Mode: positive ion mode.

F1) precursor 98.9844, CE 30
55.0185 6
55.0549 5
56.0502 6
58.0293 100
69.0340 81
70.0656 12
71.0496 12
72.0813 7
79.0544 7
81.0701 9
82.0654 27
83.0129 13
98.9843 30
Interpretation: Unassigned. The spectrum may be mixed. Elutes at 592 s.

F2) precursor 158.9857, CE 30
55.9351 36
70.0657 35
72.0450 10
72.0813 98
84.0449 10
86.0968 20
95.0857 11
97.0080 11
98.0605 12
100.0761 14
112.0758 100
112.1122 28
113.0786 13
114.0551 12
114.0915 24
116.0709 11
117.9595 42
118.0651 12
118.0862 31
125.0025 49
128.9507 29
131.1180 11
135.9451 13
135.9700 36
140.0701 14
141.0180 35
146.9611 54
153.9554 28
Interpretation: Not annotated. The spectrum may be mixed. Elutes at 592 s.

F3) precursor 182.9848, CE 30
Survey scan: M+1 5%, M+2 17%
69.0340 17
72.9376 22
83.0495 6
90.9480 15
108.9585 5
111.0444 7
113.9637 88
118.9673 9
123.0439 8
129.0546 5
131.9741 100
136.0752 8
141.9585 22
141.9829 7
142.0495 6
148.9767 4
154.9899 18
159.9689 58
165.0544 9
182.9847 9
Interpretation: Reads as inorganic or metal-containing ion. Estimated probability 0.80. Elutes at 593 s.

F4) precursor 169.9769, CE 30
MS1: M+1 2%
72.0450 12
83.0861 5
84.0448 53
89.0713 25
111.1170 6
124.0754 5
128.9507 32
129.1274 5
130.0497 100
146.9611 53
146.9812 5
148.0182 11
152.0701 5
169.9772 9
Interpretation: Likely iron adduct ion: FeC4H6N2O2+. Estimated probability 0.97. Elutes at 593 s.

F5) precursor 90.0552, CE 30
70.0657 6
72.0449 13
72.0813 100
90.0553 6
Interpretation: The ion is C3H8NO2+. Some main peaks are unassigned, so the spectrum may be mixed. The spectrum may be mixed. Elutes at 593 s.

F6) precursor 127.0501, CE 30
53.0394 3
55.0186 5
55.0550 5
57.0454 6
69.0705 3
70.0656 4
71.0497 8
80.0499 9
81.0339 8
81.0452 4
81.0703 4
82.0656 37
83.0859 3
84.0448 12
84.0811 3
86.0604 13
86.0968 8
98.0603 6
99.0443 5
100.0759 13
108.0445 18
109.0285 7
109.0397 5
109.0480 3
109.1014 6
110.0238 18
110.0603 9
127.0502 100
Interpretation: Ion C5H7N2O2+, likely [M+H]+ of C5H6N2O2; structure open. The spectrum may be mixed. Elutes at 593 s.

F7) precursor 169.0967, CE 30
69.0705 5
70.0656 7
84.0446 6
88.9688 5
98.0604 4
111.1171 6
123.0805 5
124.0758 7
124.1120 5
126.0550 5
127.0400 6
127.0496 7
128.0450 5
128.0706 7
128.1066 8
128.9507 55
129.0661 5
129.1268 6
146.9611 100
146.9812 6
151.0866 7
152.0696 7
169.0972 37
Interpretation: Tentative composition C8H13N2O2+. Some main peaks are unassigned, so the spectrum may be mixed. The spectrum may be mixed. Elutes at 594 s.

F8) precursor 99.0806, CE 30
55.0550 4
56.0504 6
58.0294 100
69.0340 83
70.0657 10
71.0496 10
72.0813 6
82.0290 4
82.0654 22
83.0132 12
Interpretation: Tentative composition C6H11O+. The spectrum may be mixed. Elutes at 594 s.

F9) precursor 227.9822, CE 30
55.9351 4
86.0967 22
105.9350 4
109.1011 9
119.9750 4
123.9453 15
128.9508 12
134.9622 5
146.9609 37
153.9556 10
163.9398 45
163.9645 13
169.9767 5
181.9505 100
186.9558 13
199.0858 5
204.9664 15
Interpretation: Reads as inorganic or metal-containing ion. Estimated probability 0.80. Elutes at 594 s.

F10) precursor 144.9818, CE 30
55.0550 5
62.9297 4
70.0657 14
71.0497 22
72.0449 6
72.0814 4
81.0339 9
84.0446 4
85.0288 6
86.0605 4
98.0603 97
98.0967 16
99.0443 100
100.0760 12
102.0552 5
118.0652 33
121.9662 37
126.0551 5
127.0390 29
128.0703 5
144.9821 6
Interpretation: Not annotated. The spectrum may be mixed. Elutes at 594 s.

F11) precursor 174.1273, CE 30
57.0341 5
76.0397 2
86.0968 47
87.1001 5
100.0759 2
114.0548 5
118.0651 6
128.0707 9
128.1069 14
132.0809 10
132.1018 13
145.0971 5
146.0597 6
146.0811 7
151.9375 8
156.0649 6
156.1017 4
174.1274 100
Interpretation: Tentative composition C12H16N+. The spectrum may be mixed. Elutes at 594 s.

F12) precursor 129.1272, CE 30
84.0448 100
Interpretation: Tentative composition C8H17O+. This ion alone may not settle the call. Some main peaks are unassigned, so the spectrum may be mixed. The spectrum may be mixed. Elutes at 594 s.

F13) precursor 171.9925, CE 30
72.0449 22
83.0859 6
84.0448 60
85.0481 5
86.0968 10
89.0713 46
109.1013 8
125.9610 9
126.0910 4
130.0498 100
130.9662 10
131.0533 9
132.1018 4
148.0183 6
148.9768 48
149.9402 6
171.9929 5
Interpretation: No annotation. The spectrum may be mixed. Elutes at 595 s.

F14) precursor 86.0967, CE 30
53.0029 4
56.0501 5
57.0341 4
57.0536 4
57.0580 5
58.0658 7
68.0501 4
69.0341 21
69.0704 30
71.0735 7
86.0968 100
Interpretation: Ion C5H12N+, likely [M+H]+ of C5H11N; structure open. Estimated probability 0.78. Elutes at 595 s.
Peak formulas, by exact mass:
m/z 56.0501 C3H6N+ (loss of C2H6)
m/z 58.0658 C3H8N+ (loss of C2H4)
m/z 69.0704 C5H9+ (loss of NH3)
m/z 86.0968 C5H12N+ precursor
Possible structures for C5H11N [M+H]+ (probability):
pentan-2-imine, CCCC(C)=N (0.15)
Piperidine, C1CCNCC1 (0.10)
not listed (0.75)

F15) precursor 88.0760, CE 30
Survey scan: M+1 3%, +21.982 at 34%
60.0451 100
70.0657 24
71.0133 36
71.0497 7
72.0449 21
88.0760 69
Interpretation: Ion C4H10NO+, likely [M+H]+ of C4H9NO; structure open. Estimated probability 0.88. Elutes at 595 s.
Peak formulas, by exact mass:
m/z 60.0451 C2H6NO+ (loss of C2H4)
m/z 70.0657 C4H8N+ (loss of H2O)
m/z 71.0497 C4H7O+ (loss of NH3)
m/z 72.0449 C3H6NO+ (loss of CH4)
m/z 88.0760 C4H10NO+ precursor
Possible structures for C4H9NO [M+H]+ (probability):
N-ethylacetamide, CCNC(C)=O (0.36)
3-methylazetidin-2-ol, CC1CNC1O (0.06)
1-methylazetidin-2-ol, CN1CCC1O (0.06)
2-methylazetidin-2-ol, CC1(O)CCN1 (0.04)
not listed (0.48)

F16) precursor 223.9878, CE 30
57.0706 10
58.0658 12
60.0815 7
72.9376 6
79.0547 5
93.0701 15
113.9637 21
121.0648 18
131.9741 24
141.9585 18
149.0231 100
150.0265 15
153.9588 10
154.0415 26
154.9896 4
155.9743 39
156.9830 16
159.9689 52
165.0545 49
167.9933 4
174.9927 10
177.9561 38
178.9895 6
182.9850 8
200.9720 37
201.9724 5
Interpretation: Not annotated. The spectrum may be mixed. Elutes at 595 s.

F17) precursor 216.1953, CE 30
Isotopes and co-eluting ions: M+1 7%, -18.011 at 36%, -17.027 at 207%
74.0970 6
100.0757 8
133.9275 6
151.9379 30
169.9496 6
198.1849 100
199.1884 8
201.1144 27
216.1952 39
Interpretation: Ion C12H26NO2+, likely [M+H]+ of C12H25NO2; structure open. Estimated probability 0.75. Elutes at 595 s.
Peak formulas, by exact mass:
m/z 74.0970 C4H12N+ (loss of C8H14O2)
m/z 100.0757 C5H10NO+ (loss of C7H16O)
m/z 198.1849 C12H24NO+ (loss of H2O)
m/z 216.1952 C12H26NO2+ precursor

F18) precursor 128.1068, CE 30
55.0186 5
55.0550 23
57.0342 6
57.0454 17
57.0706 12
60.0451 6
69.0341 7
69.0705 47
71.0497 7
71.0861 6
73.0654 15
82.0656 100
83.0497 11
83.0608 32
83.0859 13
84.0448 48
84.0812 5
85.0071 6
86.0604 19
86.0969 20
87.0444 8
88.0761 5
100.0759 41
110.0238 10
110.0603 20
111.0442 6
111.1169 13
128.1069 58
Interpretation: Ion C7H14NO+, likely [M+H]+ of C7H13NO; structure open. Estimated probability 0.76. The spectrum may be mixed. Elutes at 595 s.
Peak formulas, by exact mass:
m/z 55.0186 C3H3O+ (loss of C4H11N)
m/z 55.0550 C4H7+ (loss of C3H7NO)
m/z 57.0342 C3H5O+ (loss of C4H9N)
m/z 57.0706 C4H9+ (loss of C3H5NO)
m/z 60.0451 C2H6NO+ (loss of C5H8)
m/z 69.0341 C4H5O+ (loss of C3H9N)
m/z 69.0705 C5H9+ (loss of C2H5NO)
m/z 71.0497 C4H7O+ (loss of C3H7N)
m/z 71.0861 C5H11+ (loss of C2H3NO)
m/z 73.0654 C4H9O+ (loss of C3H5N)
m/z 82.0656 C5H8N+ (loss of C2H6O)
m/z 83.0497 C5H7O+ (loss of C2H7N)
m/z 83.0859 C6H11+ (loss of CH3NO)
m/z 84.0448 C4H6NO+ (loss of C3H8)
m/z 84.0812 C5H10N+ (loss of C2H4O)
m/z 86.0604 C4H8NO+ (loss of C3H6)
m/z 86.0969 C5H12N+ (loss of C2H2O)
m/z 88.0761 C4H10NO+ (loss of C3H4)
m/z 100.0759 C5H10NO+ (loss of C2H4)
m/z 128.1069 C7H14NO+ precursor

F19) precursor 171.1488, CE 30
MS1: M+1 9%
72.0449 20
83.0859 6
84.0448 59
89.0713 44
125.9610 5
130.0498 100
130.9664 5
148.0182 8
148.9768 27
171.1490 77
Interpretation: Tentative composition C9H19N2O+. Elutes at 596 s.

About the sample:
Organism: Mus musculus
Mass spectrometer: Thermo Q Exactive Orbitrap
Strain: C57BL/6
Time: day 21 after surgery
Treatment: unilateral ischemia-reperfusion (UIR)
Material: kidney
Method: positive mode
Dataset: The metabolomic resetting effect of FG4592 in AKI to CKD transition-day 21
